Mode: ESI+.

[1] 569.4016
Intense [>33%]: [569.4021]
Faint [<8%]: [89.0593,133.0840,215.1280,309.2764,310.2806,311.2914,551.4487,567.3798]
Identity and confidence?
Tentative composition C30H58NaO8+. This scan alone may not settle the call. RT 450 s.

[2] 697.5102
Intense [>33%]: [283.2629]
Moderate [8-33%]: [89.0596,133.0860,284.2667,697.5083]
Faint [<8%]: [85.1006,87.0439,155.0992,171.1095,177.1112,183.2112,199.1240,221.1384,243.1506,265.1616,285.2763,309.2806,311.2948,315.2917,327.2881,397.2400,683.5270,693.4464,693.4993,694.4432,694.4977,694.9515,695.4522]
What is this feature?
Tentatively CCCCCCCCCCCCCCCC(=O)OCCOCCOCCOCCOCCOCCOCCOCCOCCOCCO or a related isomer (C36H72O12, [M+H]+). RT 441 s.
Structure candidates for C36H72O12 [M+H]+, most likely first: 0.61 CCCCCCCCCCCCCCCC(=O)OCCOCCOCCOCCOCCOCCOCCOCCOCCOCCO; 0.39 other
Peaks: 89.0596: C4H9O2+; 221.1384: C10H21O5+; 283.2629: C18H35O2+; 311.2948: C20H39O2+; 697.5083: precursor

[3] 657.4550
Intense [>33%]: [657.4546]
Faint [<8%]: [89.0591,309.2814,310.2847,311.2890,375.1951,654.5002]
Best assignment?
Composition C34H66NaO10+; not identified further. This scan alone may not settle the call. RT 450 s.

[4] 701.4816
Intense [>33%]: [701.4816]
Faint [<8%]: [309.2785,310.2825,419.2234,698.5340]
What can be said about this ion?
Likely CCCCCCCCC=CCCCCCCCC(=O)OCCOCCOCCOCCOCCOCCOCCOCCOCCO or a close isomer (C36H70O11, [M+Na]+). RT 447 s.
Structure candidates for C36H70O11 [M+Na]+, most likely first: 0.74 CCCCCCCCC=CCCCCCCCC(=O)OCCOCCOCCOCCOCCOCCOCCOCCOCCO; 0.26 other
Peaks: 309.2785: C20H37O2+; 419.2234: C18H36NaO9+; 701.4816: precursor

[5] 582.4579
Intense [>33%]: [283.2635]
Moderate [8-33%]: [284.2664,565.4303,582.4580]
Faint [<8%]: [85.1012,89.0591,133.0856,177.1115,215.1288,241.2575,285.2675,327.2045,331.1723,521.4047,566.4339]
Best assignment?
Likely CCCCCCCCCCCCCCCC(=O)OCCOCCOCCOCCOCCOCCOCCO or a close isomer (C30H60O9, [M+NH4]+). RT 444 s.
Structure candidates for C30H60O9 [M+NH4]+, most likely first: 0.75 CCCCCCCCCCCCCCCC(=O)OCCOCCOCCOCCOCCOCCOCCO; 0.25 other
Peaks: 89.0591: C4H9O2+; 283.2635: C18H35O2+; 565.4303: C30H61O9+ (loss of NH3); 582.4580: precursor

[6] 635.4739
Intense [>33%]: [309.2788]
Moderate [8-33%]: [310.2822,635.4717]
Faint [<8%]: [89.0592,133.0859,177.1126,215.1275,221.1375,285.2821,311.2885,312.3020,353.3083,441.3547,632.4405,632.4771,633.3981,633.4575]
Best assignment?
Tentatively CCCCCCCCC=CCCCCCCCC(=O)OCCOCCOCCOCCOCCOCCOCCOCCO or a related isomer (C34H66O10, [M+H]+). RT 448 s.
Structure candidates for C34H66O10 [M+H]+, most likely first: 0.54 CCCCCCCCC=CCCCCCCCC(=O)OCCOCCOCCOCCOCCOCCOCCOCCO; 0.46 other
Peaks: 309.2788: C20H37O2+; 635.4717: precursor

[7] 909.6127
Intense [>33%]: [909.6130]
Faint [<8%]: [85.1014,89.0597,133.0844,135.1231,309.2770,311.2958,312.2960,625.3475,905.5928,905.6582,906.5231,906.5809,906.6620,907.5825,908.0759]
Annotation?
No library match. Formula: undetermined. Small ions: 89.0597 C4H9O2+, 85.1014 C6H13+. RT 454 s.

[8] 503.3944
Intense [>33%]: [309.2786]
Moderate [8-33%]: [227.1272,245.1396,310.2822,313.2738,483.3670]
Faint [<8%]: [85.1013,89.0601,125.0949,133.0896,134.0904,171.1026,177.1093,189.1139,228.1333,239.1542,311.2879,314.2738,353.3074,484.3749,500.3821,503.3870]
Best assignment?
C28H55O7+; most likely C28H54O7 as [M+H]+. No structure assigned. RT 453 s.
Peaks: 227.1272: C12H19O4+; 309.2786: C20H37O2+; 313.2738: C19H37O3+

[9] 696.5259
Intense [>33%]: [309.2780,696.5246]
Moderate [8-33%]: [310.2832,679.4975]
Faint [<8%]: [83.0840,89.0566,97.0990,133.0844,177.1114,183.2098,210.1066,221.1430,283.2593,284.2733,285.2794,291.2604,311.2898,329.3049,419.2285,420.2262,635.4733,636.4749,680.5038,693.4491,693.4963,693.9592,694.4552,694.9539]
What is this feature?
Tentative composition C36H74NO11+. Another ion of the same compound would help confirm this. RT 448 s.
Peaks: 309.2780: C20H37O2+; 635.4733: C34H67O10+ (loss of C2H7NO); 679.4975: C36H71O11+ (loss of NH3); 696.5246: precursor

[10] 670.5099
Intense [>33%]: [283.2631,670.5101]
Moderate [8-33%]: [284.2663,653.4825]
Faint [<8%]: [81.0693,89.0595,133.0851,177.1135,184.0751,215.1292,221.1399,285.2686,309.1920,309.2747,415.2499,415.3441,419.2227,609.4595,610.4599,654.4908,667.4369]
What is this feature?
Likely CCCCCCCCCCCCCCCC(=O)OCCOCCOCCOCCOCCOCCOCCOCCOCCO or a close isomer (C34H68O11, [M+NH4]+). RT 441 s.
Structure candidates for C34H68O11 [M+NH4]+, most likely first: 0.70 CCCCCCCCCCCCCCCC(=O)OCCOCCOCCOCCOCCOCCOCCOCCOCCO; 0.30 other
Peaks: 89.0595: C4H9O2+; 283.2631: C18H35O2+; 653.4825: C34H69O11+ (loss of NH3); 670.5101: precursor

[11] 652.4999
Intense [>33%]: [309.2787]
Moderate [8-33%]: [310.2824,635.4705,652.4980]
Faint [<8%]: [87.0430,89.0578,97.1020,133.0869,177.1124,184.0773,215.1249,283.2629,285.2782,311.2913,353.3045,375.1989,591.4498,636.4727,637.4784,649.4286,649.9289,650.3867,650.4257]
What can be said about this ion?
Tentatively CCCCCCCCC=CCCCCCCCC(=O)OCCOCCOCCOCCOCCOCCOCCOCCO or a related isomer (C34H66O10, [M+NH4]+). RT 449 s.
Structure candidates for C34H66O10 [M+NH4]+, most likely first: 0.60 CCCCCCCCC=CCCCCCCCC(=O)OCCOCCOCCOCCOCCOCCOCCOCCO; 0.40 other
Peaks: 309.2787: C20H37O2+; 635.4705: C34H67O10+ (loss of NH3); 652.4980: precursor

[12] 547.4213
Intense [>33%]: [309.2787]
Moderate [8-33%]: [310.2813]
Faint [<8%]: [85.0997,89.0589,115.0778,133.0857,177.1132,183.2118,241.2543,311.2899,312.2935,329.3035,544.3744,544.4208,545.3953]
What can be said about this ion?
Tentatively CCCCCCCCC=CCCCCCCCC(=O)OCCOCCOCCOCCOCCOCCO or a related isomer (C30H58O8, [M+H]+). Likely class: Fatty Acyls. RT 453 s.
Structure candidates for C30H58O8 [M+H]+, most likely first: 0.54 CCCCCCCCC=CCCCCCCCC(=O)OCCOCCOCCOCCOCCOCCO; 0.46 other
Peaks: 309.2787: C20H37O2+

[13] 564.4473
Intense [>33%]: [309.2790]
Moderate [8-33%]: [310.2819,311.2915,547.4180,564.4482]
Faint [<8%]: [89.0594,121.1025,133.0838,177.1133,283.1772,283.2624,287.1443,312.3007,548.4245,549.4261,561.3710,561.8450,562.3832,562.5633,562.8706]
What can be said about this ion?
Tentative composition C30H62NO8+. Another ion of the same compound would help confirm this. RT 452 s.
Peaks: 309.2790: C20H37O2+; 547.4180: C30H59O8+ (loss of NH3); 564.4482: precursor

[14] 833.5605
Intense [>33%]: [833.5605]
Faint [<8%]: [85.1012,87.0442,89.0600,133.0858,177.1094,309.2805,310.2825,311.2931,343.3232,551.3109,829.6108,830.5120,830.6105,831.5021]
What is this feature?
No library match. Formula: undetermined. Small ions: 89.0600 C4H9O2+, 87.0442 C4H7O2+, 85.1012 C6H13+. RT 444 s.

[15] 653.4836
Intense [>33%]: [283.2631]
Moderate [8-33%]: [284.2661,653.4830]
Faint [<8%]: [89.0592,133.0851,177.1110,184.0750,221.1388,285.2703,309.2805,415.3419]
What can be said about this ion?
Tentatively CCCCCCCCCCCCCCCC(=O)OCCOCCOCCOCCOCCOCCOCCOCCOCCO or a related isomer (C34H68O11, [M+H]+). RT 440 s.
Structure candidates for C34H68O11 [M+H]+, most likely first: 0.64 CCCCCCCCCCCCCCCC(=O)OCCOCCOCCOCCOCCOCCOCCOCCOCCO; 0.36 other
Peaks: 283.2631: C18H35O2+; 653.4830: precursor

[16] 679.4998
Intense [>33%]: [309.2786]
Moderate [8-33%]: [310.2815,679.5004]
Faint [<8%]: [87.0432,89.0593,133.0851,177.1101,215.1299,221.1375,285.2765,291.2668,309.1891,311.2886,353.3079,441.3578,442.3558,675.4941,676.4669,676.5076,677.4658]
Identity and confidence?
Tentative composition C36H71O11+. Another ion of the same compound would help confirm this. RT 448 s.
Peaks: 89.0593: C4H9O2+; 309.2786: C20H37O2+; 679.5004: precursor

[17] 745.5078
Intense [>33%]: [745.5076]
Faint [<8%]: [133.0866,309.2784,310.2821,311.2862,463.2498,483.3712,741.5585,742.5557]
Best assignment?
Composition C38H74NaO12+; not identified further. This scan alone may not settle the call. RT 446 s.

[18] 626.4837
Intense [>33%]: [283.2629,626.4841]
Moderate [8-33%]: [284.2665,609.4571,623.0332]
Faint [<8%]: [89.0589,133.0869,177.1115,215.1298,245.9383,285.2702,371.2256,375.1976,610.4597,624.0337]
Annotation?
Likely CCCCCCCCCCCCCCCC(=O)OCCOCCOCCOCCOCCOCCOCCOCCO or a close isomer (C32H64O10, [M+NH4]+). RT 442 s.
Structure candidates for C32H64O10 [M+NH4]+, most likely first: 0.70 CCCCCCCCCCCCCCCC(=O)OCCOCCOCCOCCOCCOCCOCCOCCO; 0.30 other
Peaks: 89.0589: C4H9O2+; 283.2629: C18H35O2+; 609.4571: C32H65O10+ (loss of NH3); 626.4841: precursor

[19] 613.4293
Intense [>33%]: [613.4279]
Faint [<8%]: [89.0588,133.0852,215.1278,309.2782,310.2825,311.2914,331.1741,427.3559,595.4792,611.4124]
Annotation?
C32H62NaO9+; most likely C32H62O9 as [M+Na]+. No structure assigned. RT 449 s.
Structure candidates for C32H62O9 [M+Na]+, most likely first: 0.15 CCCCCCCCC=CCCCCCCCC(=O)OCCOCCOCCOCCOCCOCCOCCO (in silico); 0.12 CCCCCCCCC=CCCCCCCCCOCCOCC(OCCO)C1OCC(OCCO)C1OCCO; 0.73 other
Peaks: 215.1278: C11H19O4+; 309.2782: C20H37O2+; 331.1741: C16H27O7+; 427.3559: C29H47O2+; 613.4279: precursor
